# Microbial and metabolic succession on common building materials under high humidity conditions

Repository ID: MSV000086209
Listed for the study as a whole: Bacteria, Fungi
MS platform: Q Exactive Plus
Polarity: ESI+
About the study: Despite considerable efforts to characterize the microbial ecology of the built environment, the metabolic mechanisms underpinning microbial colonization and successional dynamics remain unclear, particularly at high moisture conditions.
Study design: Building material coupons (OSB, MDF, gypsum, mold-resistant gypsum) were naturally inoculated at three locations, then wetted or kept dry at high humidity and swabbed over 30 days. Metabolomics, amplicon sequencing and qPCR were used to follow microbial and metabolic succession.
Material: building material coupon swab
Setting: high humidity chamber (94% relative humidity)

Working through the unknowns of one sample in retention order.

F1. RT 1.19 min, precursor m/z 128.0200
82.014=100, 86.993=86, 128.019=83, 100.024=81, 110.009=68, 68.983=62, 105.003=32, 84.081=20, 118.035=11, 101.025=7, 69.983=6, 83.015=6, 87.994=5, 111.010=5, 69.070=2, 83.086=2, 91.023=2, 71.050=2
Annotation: Likely magnesium adduct ion: MgC3H6NO3+.

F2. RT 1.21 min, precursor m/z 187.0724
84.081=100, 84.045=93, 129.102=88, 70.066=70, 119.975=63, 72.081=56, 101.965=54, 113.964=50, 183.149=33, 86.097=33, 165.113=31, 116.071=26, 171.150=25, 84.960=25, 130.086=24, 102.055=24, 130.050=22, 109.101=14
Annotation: Fragments with one fitting formula: 130.050 C5H8NO3+, 116.071 C5H10NO2+, 102.055 C4H8NO2+, 84.081 C5H10N+, 84.045 C4H6NO+, 72.081 C4H10N+, 70.066 C4H8N+.

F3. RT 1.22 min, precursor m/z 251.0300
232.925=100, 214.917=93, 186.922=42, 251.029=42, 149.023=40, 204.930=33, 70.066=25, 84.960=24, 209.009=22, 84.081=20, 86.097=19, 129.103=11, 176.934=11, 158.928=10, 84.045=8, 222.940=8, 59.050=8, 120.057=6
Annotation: Reads as inorganic or metal-containing ion.

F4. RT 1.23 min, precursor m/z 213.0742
109.076=100 C6H9N2+, 84.960=28, 168.149=22, 196.049=22 C6H11KN3O2+, 156.077=20 C6H10N3O2+, 110.072=19 C5H8N3+, 148.808=7, 125.986=7, 213.074=6 precursor, 110.079=6, 171.049=6, 70.066=6 C4H8N+, 153.065=6, 90.018=5, 84.081=5 C5H10N+, 107.085=5, 86.097=4 C5H12N+, 96.926=4
Annotation: Likely Arginine, NC(N)=NCCCC(N)C(=O)O (C6H14N4O2, [M+K]+). Another ion of the same compound would help confirm this.

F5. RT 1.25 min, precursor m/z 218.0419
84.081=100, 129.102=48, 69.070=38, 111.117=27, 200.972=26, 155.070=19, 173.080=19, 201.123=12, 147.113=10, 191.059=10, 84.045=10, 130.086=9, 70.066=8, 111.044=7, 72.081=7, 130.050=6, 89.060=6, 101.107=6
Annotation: Tentative composition C6H13KNO5+. Another ion of the same compound would help confirm this.

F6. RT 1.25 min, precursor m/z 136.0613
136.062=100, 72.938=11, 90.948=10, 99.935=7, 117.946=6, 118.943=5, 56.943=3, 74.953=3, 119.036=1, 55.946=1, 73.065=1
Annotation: Reads as inorganic or metal-containing ion.

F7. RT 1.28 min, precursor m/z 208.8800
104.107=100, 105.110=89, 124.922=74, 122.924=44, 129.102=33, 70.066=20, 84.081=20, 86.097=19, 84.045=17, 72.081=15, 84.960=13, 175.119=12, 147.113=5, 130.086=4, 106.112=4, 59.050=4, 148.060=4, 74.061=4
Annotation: Reads as inorganic or metal-containing ion. This scan alone may not settle the call.

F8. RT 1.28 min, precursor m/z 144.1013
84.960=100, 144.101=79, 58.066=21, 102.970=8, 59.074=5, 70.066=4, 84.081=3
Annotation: Tentative composition C7H14NO2+.
